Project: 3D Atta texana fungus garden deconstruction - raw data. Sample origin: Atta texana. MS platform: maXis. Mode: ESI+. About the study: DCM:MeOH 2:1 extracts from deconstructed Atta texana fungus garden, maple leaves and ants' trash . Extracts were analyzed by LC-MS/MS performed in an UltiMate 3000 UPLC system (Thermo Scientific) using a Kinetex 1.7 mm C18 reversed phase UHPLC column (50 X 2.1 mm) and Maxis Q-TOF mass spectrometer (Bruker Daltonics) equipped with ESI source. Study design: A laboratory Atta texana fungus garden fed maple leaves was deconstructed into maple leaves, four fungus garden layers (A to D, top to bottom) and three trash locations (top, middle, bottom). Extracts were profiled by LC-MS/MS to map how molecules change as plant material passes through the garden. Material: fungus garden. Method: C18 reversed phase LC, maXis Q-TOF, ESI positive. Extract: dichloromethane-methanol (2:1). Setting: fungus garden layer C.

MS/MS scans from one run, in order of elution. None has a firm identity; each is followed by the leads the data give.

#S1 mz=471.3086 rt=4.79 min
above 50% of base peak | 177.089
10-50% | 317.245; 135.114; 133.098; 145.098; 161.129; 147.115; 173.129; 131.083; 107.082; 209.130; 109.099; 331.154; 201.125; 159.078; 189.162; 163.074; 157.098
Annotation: Best ion formula, uncertain: C29H43O5+. This scan alone may not settle the call. Some main peaks are unassigned, so the spectrum may be mixed.

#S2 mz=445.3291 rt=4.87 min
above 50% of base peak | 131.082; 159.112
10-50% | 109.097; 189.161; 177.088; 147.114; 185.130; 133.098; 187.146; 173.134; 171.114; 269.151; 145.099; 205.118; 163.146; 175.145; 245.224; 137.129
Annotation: Composition C28H45O4+; not identified further. This scan alone may not settle the call. Some main peaks are unassigned, so the spectrum may be mixed.

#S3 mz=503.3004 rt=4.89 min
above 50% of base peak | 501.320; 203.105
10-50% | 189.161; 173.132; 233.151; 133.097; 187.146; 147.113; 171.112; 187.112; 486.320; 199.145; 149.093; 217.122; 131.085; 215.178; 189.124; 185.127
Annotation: Composition C29H43O7+; not identified further. This scan alone may not settle the call. Some main peaks are unassigned, so the spectrum may be mixed.

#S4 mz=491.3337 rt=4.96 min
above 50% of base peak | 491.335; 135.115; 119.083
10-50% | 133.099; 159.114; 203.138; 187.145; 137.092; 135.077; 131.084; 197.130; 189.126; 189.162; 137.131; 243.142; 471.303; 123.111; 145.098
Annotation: Best ion formula, uncertain: C29H47O6+. This scan alone may not settle the call. Some main peaks are unassigned, so the spectrum may be mixed.

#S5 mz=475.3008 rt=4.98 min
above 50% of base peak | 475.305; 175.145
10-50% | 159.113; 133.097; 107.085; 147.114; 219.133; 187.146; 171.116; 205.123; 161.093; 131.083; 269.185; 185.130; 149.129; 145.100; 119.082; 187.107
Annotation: Best ion formula, uncertain: C26H44NaO6+. This scan alone may not settle the call. Estimated probability 0.85.

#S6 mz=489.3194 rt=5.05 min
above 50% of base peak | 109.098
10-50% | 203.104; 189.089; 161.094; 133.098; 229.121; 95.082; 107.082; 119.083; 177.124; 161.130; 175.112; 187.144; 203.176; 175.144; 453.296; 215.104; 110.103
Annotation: Best ion formula, uncertain: C29H45O6+. This scan alone may not settle the call. Some main peaks are unassigned, so the spectrum may be mixed.

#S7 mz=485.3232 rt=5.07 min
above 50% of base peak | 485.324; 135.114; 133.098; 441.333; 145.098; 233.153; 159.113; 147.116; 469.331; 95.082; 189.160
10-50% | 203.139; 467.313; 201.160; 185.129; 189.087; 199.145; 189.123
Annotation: Precursor loses H2O to 467.313, CO2 to 441.333. Composition C30H45O5+; not identified further. This scan alone may not settle the call. Some main peaks are unassigned, so the spectrum may be mixed.

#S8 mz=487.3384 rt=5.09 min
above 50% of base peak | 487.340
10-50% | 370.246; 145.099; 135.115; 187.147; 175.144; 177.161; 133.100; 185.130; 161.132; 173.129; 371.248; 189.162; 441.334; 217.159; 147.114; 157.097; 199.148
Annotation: Precursor loses CH2O2 to 441.334. Best ion formula, uncertain: C30H47O5+. This scan alone may not settle the call. Some main peaks are unassigned, so the spectrum may be mixed.

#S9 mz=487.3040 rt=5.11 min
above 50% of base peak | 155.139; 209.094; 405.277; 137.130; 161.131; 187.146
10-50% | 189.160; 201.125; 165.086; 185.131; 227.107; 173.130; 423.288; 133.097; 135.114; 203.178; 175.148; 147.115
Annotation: Precursor loses CH2O2 + H2O to 423.288. Best ion formula, uncertain: C29H43O6+. This scan alone may not settle the call. Some main peaks are unassigned, so the spectrum may be mixed.

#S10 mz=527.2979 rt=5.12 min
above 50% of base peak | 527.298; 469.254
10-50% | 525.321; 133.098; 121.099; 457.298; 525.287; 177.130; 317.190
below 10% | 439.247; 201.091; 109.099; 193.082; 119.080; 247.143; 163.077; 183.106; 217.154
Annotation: Best ion formula, uncertain: C29H44NaO7+.

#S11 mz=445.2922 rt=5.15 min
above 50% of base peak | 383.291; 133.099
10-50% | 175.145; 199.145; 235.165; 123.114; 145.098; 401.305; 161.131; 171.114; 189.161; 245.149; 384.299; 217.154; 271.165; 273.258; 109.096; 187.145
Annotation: Best ion formula, uncertain: C27H41O5+. This scan alone may not settle the call. Some main peaks are unassigned, so the spectrum may be mixed.

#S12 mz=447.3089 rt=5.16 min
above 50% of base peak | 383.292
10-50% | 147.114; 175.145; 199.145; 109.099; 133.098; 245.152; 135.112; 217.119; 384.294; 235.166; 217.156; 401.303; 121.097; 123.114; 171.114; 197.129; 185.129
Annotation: Precursor loses CH2O2 to 401.303, CH2O2 + H2O to 383.292. Composition C27H43O5+; not identified further. This scan alone may not settle the call. Some main peaks are unassigned, so the spectrum may be mixed.

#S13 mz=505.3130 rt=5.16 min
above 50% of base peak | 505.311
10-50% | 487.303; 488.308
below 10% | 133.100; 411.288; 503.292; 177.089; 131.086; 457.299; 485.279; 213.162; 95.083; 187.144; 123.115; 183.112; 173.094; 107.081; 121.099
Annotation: Precursor loses H2O to 487.303. Peaks explained: 487.303 C27H44NaO6+, 177.089 C9H14NaO2+, 173.094 C10H14NaO+, 131.086 C10H11+. Best ion formula, uncertain: C27H46NaO7+. Likely class: Steroids and steroid derivatives. Estimated probability 0.84.

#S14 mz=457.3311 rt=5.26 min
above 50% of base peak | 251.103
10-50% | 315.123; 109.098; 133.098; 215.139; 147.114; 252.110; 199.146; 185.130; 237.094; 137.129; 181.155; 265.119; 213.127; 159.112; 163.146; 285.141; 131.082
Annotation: Best ion formula, uncertain: C29H45O4+. Some main peaks are unassigned, so the spectrum may be mixed.

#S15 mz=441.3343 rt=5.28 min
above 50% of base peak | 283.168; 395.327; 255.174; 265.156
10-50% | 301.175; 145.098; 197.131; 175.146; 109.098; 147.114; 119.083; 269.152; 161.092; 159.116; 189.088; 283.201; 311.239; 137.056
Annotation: Composition C29H45O3+; not identified further. This scan alone may not settle the call. Some main peaks are unassigned, so the spectrum may be mixed.

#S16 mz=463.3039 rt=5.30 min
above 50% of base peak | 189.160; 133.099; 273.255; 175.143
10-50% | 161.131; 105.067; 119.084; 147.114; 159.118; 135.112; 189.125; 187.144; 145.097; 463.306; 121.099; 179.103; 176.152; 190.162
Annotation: Best ion formula, uncertain: C27H43O6+. This scan alone may not settle the call. Some main peaks are unassigned, so the spectrum may be mixed.

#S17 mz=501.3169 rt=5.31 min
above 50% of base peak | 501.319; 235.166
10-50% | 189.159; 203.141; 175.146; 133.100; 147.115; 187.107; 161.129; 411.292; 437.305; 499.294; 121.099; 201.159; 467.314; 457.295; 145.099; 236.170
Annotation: Best ion formula, uncertain: C28H46NaO6+. This scan alone may not settle the call.

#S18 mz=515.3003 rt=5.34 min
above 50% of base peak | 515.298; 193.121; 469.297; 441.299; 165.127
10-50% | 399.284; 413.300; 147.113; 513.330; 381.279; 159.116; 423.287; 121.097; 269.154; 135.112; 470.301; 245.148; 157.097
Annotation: Precursor loses CH2O2 to 469.297, C2H2O3 to 441.299. Composition C30H43O7+; not identified further. This scan alone may not settle the call.

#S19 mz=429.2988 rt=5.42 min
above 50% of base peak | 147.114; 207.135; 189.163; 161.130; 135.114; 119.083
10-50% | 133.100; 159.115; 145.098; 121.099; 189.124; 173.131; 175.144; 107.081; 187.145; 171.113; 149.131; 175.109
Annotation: Composition C27H41O4+; not identified further. This scan alone may not settle the call. Some main peaks are unassigned, so the spectrum may be mixed.

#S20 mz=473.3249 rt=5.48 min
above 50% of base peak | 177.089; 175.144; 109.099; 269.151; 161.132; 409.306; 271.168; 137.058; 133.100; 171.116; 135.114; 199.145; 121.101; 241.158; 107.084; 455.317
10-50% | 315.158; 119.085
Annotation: Assigned ions: 271.168 C18H23O2+, 171.116 C13H15+, 161.132 C12H17+. Ion C29H45O5+, likely [M+H]+ of C29H44O5; structure open.

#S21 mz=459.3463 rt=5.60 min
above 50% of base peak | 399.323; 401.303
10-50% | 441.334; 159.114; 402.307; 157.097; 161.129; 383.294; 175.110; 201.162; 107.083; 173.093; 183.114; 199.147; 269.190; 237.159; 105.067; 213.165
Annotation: Precursor loses H2O to 441.334. Composition C29H47O4+; not identified further. This scan alone may not settle the call. Some main peaks are unassigned, so the spectrum may be mixed.

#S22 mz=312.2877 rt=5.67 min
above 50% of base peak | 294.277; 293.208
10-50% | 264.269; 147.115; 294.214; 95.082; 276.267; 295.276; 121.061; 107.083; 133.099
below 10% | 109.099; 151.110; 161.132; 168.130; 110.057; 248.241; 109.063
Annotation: Precursor loses H2O to 294.277, 2 H2O to 276.267. Composition C19H38NO2+; not identified further. Some main peaks are unassigned, so the spectrum may be mixed.

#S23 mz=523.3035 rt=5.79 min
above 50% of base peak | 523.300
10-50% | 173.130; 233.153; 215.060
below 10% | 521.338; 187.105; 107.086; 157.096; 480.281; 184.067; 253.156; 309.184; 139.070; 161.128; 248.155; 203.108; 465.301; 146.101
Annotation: Best ion formula, uncertain: C30H44NaO6+. This scan alone may not settle the call.

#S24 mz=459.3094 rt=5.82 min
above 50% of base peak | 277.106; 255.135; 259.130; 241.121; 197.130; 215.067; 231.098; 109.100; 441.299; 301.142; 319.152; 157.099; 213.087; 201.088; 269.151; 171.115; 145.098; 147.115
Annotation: Precursor loses H2O to 441.299. Composition C28H43O5+; not identified further. This scan alone may not settle the call. Some main peaks are unassigned, so the spectrum may be mixed.

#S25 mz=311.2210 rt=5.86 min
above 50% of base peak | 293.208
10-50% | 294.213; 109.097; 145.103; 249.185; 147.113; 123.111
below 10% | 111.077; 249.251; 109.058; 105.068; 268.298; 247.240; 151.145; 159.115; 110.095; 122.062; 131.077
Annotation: Best ion formula, uncertain: C18H31O4+.
